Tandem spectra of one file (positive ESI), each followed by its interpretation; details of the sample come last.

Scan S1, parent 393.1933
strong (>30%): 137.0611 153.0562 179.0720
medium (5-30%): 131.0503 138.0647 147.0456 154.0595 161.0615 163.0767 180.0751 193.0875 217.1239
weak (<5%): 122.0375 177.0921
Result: [M+H]+ of C21H28O7; best candidate, uncertain: COc1cc(CCC(O)CC(O)CCc2cc(O)c(O)c(OC)c2)ccc1O. Retention time: 258 s.
Ranked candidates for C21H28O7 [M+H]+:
  COc1cc(CCC(O)CC(O)CCc2cc(O)c(O)c(OC)c2)ccc1O, p=56%
  COc1ccc(CCC(O)CC(O)CCc2cc(O)c(O)c(OC)c2)cc1O, p=6%
  none of these, p=38%
Peak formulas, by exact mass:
  m/z 217.1239 C14H17O2+
  m/z 193.0875 C11H13O3+
  m/z 179.0720 C10H11O3+
  m/z 177.0921 C11H13O2+
  m/z 163.0767 C10H11O2+
  m/z 161.0615 C10H9O2+
  m/z 153.0562 C8H9O3+
  m/z 147.0456 C9H7O2+
  m/z 131.0503 C9H7O+

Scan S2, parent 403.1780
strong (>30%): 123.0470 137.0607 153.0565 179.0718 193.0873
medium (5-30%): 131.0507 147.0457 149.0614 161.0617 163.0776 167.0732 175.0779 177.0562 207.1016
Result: Ion C22H27O7+, likely [M+H]+ of C22H26O7; structure open. Retention time: 271 s.
Ranked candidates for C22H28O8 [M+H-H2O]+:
  COc1cc(CCC(CC(O)CCc2ccc(O)c(O)c2)OC(C)=O)cc(O)c1O, p=13%
  COc1cc(CCC(O)CC(CCc2ccc(O)c(O)c2)OC(C)=O)cc(O)c1O, p=8%
  none of these, p=79%
Peak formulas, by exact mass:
  m/z 193.0873 C11H13O3+
  m/z 179.0718 C10H11O3+
  m/z 177.0562 C10H9O3+
  m/z 163.0776 C10H11O2+
  m/z 161.0617 C10H9O2+
  m/z 153.0565 C8H9O3+
  m/z 149.0614 C9H9O2+
  m/z 147.0457 C9H7O2+
  m/z 131.0507 C9H7O+

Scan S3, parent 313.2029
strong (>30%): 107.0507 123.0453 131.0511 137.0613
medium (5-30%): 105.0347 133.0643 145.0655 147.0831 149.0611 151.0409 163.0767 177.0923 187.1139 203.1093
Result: Small ions: 123.0453 C7H7O2+, 107.0507 C7H7O+. No formula scored well. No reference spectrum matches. Retention time: 250 s.

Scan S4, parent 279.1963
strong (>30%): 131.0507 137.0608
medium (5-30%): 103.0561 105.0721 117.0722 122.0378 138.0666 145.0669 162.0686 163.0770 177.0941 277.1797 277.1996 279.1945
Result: Formula candidates: C17H27O3+ (score 0.67, explains 43%). If C17H27O3+: main product ions: 163.0770 C10H11O2+, 131.0507 C9H7O+. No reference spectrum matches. Retention time: 282 s.

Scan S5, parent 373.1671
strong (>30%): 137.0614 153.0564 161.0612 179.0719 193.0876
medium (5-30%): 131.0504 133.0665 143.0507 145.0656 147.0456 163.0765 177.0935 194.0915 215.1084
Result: [M+H-H2O]+ of C21H26O7; best candidate, uncertain: COc1cc(CCC(=O)CC(O)CCc2cc(O)c(O)c(OC)c2)ccc1O. Retention time: 267 s.
Ranked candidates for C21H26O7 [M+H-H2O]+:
  COc1cc(CCC(=O)CC(O)CCc2cc(O)c(O)c(OC)c2)ccc1O, p=52%
  none of these, p=48%
Peak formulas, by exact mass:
  m/z 215.1084 C14H15O2+
  m/z 193.0876 C11H13O3+
  m/z 179.0719 C10H11O3+
  m/z 163.0765 C10H11O2+
  m/z 161.0612 C10H9O2+
  m/z 153.0564 C8H9O3+
  m/z 147.0456 C9H7O2+
  m/z 145.0656 C10H9O+
  m/z 143.0507 C10H7O+
  m/z 133.0665 C9H9O+
  m/z 131.0504 C9H7O+

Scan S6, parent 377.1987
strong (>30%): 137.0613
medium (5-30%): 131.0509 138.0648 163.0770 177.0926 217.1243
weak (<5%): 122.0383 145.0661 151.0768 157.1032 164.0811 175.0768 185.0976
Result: Likely Octahydrocurcumin, COc1cc(CCC(O)CC(O)CCc2ccc(O)c(OC)c2)ccc1O (C21H28O6, [M+H]+). Retention time: 280 s.
Ranked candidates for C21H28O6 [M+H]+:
  Octahydrocurcumin, COc1cc(CCC(O)CC(O)CCc2ccc(O)c(OC)c2)ccc1O, p=79%
  none of these, p=21%
Peak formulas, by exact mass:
  m/z 217.1243 C14H17O2+
  m/z 185.0976 C13H13O+
  m/z 177.0926 C11H13O2+
  m/z 163.0770 C10H11O2+
  m/z 131.0509 C9H7O+

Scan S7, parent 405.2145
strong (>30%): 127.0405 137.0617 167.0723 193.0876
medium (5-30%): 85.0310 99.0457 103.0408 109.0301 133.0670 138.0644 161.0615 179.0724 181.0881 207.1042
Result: Ion formula probably C19H33O9+. This scan alone may not settle the call. Retention time: 280 s.
Peak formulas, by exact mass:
  m/z 207.1042 C12H15O3+
  m/z 193.0876 C11H13O3+
  m/z 181.0881 C10H13O3+
  m/z 179.0724 C10H11O3+
  m/z 167.0723 C9H11O3+
  m/z 161.0615 C10H9O2+
  m/z 127.0405 C6H7O3+
  m/z 109.0301 C6H5O2+
  m/z 99.0457 C5H7O2+

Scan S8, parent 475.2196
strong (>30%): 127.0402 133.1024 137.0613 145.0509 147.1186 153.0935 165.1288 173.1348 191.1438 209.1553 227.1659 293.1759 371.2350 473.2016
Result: Small ions: 173.1348 C13H17+, 147.1186 C11H15+, 133.1024 C10H13+, 127.0402 C6H7O3+. No formula scored well. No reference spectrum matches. Retention time: 247 s.

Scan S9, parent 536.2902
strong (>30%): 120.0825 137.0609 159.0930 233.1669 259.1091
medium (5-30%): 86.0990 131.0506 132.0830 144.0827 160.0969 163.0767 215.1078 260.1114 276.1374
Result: Small ions: 159.0930 C10H11N2+, 144.0827 C10H10N+, 120.0825 C8H10N+. Possible markers: 159.0930 (tryptophan immonium), 120.0825 (phenylalanine immonium). No formula scored well. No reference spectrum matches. Retention time: 260 s.

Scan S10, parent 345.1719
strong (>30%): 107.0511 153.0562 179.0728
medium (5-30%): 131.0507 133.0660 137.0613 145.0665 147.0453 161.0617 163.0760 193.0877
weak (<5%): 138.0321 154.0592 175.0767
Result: Ion C20H25O5+, likely [M+H]+ of C20H24O5; structure open. Retention time: 251 s.
Peak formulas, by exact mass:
  m/z 193.0877 C11H13O3+
  m/z 163.0760 C10H11O2+
  m/z 161.0617 C10H9O2+
  m/z 153.0562 C8H9O3+
  m/z 147.0453 C9H7O2+
  m/z 145.0665 C10H9O+
  m/z 133.0660 C9H9O+
  m/z 131.0507 C9H7O+

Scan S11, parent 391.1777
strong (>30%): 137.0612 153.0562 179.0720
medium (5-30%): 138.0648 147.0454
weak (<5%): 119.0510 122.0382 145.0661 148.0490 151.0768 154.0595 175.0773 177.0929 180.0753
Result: [M+H]+ of C21H26O7; best candidate, uncertain: COc1cc(CCC(=O)CC(O)CCc2cc(O)c(O)c(OC)c2)ccc1O. Retention time: 261 s.
Ranked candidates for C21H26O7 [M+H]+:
  COc1cc(CCC(=O)CC(O)CCc2cc(O)c(O)c(OC)c2)ccc1O, p=62%
  COc1cc(CCC(=O)CC(O)CCc2ccc(O)c(OCO)c2)ccc1O, p=4%
  none of these, p=34%
Peak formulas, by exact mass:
  m/z 179.0720 C10H11O3+
  m/z 153.0562 C8H9O3+
  m/z 147.0454 C9H7O2+

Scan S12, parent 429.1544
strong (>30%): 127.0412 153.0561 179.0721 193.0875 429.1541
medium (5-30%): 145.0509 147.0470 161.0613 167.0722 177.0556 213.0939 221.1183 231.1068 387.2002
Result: Small ions: 153.0561 C8H9O3+. No formula scored well. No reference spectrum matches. Retention time: 245 s.

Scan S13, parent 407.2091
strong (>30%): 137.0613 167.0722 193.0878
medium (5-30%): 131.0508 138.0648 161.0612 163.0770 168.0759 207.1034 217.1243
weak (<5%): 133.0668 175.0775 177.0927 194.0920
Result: [M+H]+ of C22H30O7; best candidate, uncertain: COc1cc(CCC(O)CC(O)CCc2cc(OC)c(O)c(OC)c2)ccc1O. Retention time: 275 s.
Ranked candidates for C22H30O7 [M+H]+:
  COc1cc(CCC(O)CC(O)CCc2cc(OC)c(O)c(OC)c2)ccc1O, p=66%
  none of these, p=34%
Peak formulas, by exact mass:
  m/z 217.1243 C14H17O2+
  m/z 207.1034 C12H15O3+
  m/z 193.0878 C11H13O3+
  m/z 175.0775 C11H11O2+
  m/z 167.0722 C9H11O3+
  m/z 163.0770 C10H11O2+
  m/z 161.0612 C10H9O2+
  m/z 133.0668 C9H9O+
  m/z 131.0508 C9H7O+

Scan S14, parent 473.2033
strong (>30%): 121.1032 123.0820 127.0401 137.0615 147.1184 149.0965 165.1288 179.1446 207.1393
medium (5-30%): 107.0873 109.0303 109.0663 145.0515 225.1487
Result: Ion formula probably C22H33O11+. Retention time: 241 s.
Peak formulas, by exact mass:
  m/z 207.1393 C13H19O2+
  m/z 179.1446 C12H19O+
  m/z 165.1288 C11H17O+
  m/z 149.0965 C10H13O+
  m/z 147.1184 C11H15+
  m/z 145.0515 C6H9O4+
  m/z 127.0401 C6H7O3+
  m/z 123.0820 C8H11O+
  m/z 109.0663 C7H9O+
  m/z 107.0873 C8H11+

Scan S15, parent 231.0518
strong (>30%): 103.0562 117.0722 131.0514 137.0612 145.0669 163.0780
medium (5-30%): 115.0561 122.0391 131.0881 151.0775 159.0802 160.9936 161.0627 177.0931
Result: No formula scored well. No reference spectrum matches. Retention time: 276 s.

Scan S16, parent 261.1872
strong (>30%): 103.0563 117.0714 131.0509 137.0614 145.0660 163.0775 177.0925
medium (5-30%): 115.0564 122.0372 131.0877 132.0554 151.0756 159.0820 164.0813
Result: [M+H-H2O]+ of C17H26O3; a weak lead is Paradol, CCCCCCCC(=O)CCc1ccc(O)c(OC)c1 or something close to it. Retention time: 282 s.
Ranked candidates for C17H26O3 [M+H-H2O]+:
  Paradol, CCCCCCCC(=O)CCc1ccc(O)c(OC)c1, p=39%
  none of these, p=61%
Peak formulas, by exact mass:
  m/z 177.0925 C11H13O2+ (loss of C6H12)
  m/z 163.0775 C10H11O2+ (loss of C7H14)
  m/z 159.0820 C11H11O+
  m/z 151.0756 C9H11O2+
  m/z 145.0660 C10H9O+
  m/z 131.0509 C9H7O+
  m/z 117.0714 C9H9+

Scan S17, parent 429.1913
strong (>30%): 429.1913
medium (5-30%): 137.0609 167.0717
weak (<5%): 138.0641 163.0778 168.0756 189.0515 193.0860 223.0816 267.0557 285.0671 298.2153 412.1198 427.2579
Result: Ion C22H30NaO7+, likely [M+Na]+ of C22H30O7; structure open. Another ion of the same compound would help confirm this. Retention time: 274 s.
Peak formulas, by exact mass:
  m/z 429.1913 precursor
  m/z 193.0860 C9H14NaO3+
  m/z 167.0717 C9H11O3+

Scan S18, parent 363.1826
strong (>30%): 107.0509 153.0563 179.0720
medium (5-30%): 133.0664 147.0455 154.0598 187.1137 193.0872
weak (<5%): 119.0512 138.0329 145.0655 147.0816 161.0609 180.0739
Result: [M+H]+ of C20H26O6; best candidate, uncertain: COc1cc(CCC(O)CC(O)CCc2ccc(O)cc2)cc(O)c1O. Retention time: 252 s.
Ranked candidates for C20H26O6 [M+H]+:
  COc1cc(CCC(O)CC(O)CCc2ccc(O)cc2)cc(O)c1O, p=55%
  none of these, p=45%
Peak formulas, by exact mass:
  m/z 193.0872 C11H13O3+
  m/z 187.1137 C13H15O+
  m/z 179.0720 C10H11O3+
  m/z 161.0609 C10H9O2+
  m/z 153.0563 C8H9O3+
  m/z 147.0455 C9H7O2+
  m/z 145.0655 C10H9O+
  m/z 133.0664 C9H9O+
  m/z 107.0509 C7H7O+

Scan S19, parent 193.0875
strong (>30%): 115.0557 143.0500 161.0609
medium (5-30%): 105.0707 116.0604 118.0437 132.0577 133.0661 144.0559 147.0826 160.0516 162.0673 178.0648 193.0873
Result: [M+H]+ of C11H12O3; best candidate, uncertain: Dehydrozingerone, COc1cc(C=CC(C)=O)ccc1O. Likely class: Cinnamic acids and derivatives. Retention time: 244 s.
Ranked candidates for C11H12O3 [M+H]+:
  Dehydrozingerone, COc1cc(C=CC(C)=O)ccc1O, p=63%
  4-(3-hydroxy-4-methoxyphenyl)but-3-en-2-one, COc1ccc(C=CC(C)=O)cc1O, p=10%
  none of these, p=27%
Peak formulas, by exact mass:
  m/z 193.0873 precursor
  m/z 161.0609 C10H9O2+ (loss of CH4O)
  m/z 143.0500 C10H7O+ (loss of CH6O2)
  m/z 133.0661 C9H9O+ (loss of C2H4O2)
  m/z 132.0577 C9H8O+•
  m/z 115.0557 C9H7+ (loss of C2H6O3)
  m/z 105.0707 C8H9+ (loss of C3H4O3)

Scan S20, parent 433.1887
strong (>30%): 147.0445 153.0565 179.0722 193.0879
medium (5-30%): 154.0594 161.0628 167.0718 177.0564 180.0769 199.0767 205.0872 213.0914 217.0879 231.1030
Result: Ion C23H29O8+, likely [M+H]+ of C23H28O8; structure open. Retention time: 271 s.
Peak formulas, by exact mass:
  m/z 231.1030 C14H15O3+
  m/z 217.0879 C13H13O3+
  m/z 213.0914 C14H13O2+
  m/z 205.0872 C12H13O3+
  m/z 199.0767 C13H11O2+
  m/z 193.0879 C11H13O3+
  m/z 179.0722 C10H11O3+
  m/z 177.0564 C10H9O3+
  m/z 167.0718 C9H11O3+
  m/z 153.0565 C8H9O3+
  m/z 147.0445 C9H7O2+

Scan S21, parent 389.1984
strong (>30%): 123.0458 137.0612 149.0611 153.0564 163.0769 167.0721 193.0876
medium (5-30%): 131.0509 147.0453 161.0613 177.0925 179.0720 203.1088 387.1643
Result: Ion C22H29O6+, likely [M+H]+ of C22H28O6; structure open. Retention time: 276 s.
Peak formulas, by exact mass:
  m/z 203.1088 C13H15O2+
  m/z 193.0876 C11H13O3+
  m/z 179.0720 C10H11O3+
  m/z 177.0925 C11H13O2+
  m/z 167.0721 C9H11O3+
  m/z 163.0769 C10H11O2+
  m/z 161.0613 C10H9O2+
  m/z 153.0564 C8H9O3+
  m/z 149.0611 C9H9O2+
  m/z 147.0453 C9H7O2+
  m/z 131.0509 C9H7O+
  m/z 123.0458 C7H7O2+

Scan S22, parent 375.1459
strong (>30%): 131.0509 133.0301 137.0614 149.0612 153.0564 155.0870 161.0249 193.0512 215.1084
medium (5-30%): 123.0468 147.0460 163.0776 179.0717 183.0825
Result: Ion formula probably C20H23O7+. Retention time: 250 s.
Peak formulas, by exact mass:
  m/z 215.1084 C14H15O2+
  m/z 193.0512 C10H9O4+
  m/z 183.0825 C13H11O+
  m/z 179.0717 C10H11O3+
  m/z 163.0776 C10H11O2+
  m/z 161.0249 C9H5O3+
  m/z 155.0870 C12H11+
  m/z 153.0564 C8H9O3+
  m/z 149.0612 C9H9O2+
  m/z 147.0460 C9H7O2+
  m/z 133.0301 C8H5O2+
  m/z 131.0509 C9H7O+

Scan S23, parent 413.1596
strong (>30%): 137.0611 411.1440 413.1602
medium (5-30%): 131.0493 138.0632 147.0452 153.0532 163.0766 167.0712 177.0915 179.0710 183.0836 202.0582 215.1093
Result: [M+Na]+ of C21H26O7; best candidate, uncertain: COc1cc(CCC(=O)CC(O)CCc2cc(O)c(O)c(OC)c2)ccc1O. Another ion of the same compound would help confirm this. Retention time: 261 s.
Peak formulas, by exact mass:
  m/z 413.1602 precursor
  m/z 215.1093 C14H15O2+
  m/z 179.0710 C10H11O3+
  m/z 177.0915 C11H13O2+
  m/z 167.0712 C9H11O3+
  m/z 163.0766 C10H11O2+
  m/z 153.0532 C6H10NaO3+
  m/z 147.0452 C9H7O2+
  m/z 131.0493 C9H7O+

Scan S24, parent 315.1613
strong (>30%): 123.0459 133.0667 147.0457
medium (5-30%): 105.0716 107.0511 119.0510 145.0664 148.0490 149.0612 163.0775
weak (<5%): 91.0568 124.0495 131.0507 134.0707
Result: Small ions: 123.0459 C7H7O2+, 105.0716 C8H9+. No formula scored well. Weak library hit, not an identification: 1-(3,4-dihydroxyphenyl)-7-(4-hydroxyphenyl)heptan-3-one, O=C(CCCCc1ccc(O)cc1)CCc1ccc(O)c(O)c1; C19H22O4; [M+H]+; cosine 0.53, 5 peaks. Retention time: 282 s.

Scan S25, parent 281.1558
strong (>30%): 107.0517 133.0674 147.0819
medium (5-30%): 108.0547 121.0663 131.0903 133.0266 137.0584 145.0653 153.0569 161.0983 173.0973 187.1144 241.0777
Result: Small ions: 121.0663 C8H9O+. No formula scored well. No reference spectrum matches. Retention time: 269 s.

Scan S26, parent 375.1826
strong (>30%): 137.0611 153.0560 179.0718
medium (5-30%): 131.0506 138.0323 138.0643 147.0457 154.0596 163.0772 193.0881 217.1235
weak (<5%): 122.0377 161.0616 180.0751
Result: [M+H]+ of C21H26O6; a weak lead is Hexahydrocurcumin, COc1cc(CCC(=O)CC(O)CCc2ccc(O)c(OC)c2)ccc1O or something close to it. Likely class: Diarylheptanoids. Retention time: 256 s.
Peak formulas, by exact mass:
  m/z 217.1235 C14H17O2+
  m/z 193.0881 C11H13O3+
  m/z 179.0718 C10H11O3+
  m/z 163.0772 C10H11O2+
  m/z 161.0616 C10H9O2+
  m/z 153.0560 C8H9O3+
  m/z 147.0457 C9H7O2+
  m/z 131.0506 C9H7O+

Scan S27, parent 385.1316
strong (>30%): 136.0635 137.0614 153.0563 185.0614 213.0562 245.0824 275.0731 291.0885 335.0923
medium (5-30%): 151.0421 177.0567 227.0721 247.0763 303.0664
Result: Small ions: 153.0563 C8H9O3+. No formula scored well. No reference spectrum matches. Retention time: 259 s.

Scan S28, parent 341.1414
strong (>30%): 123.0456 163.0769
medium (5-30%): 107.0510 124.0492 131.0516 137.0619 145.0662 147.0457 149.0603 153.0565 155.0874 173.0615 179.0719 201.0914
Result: Small ions: 155.0874 C12H11+, 153.0565 C8H9O3+, 123.0456 C7H7O2+. No formula scored well. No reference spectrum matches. Retention time: 272 s.

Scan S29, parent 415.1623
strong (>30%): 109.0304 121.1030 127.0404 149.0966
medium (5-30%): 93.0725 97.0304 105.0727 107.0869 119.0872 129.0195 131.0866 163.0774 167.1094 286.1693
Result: Small ions: 131.0866 C10H11+, 127.0404 C6H7O3+, 121.1030 C9H13+, 119.0872 C9H11+, 107.0869 C8H11+. No formula scored well. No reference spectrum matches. Retention time: 241 s.

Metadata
Source given for the study: food metagenome
Mass spectrometer: maXis
Study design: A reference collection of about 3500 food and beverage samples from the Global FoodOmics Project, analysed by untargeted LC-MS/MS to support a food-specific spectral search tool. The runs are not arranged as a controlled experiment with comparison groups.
Material: food and beverage
Extract: ethanol
Method: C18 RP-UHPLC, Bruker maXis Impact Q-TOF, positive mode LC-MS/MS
Data set: Global Foodomics dataset 3500
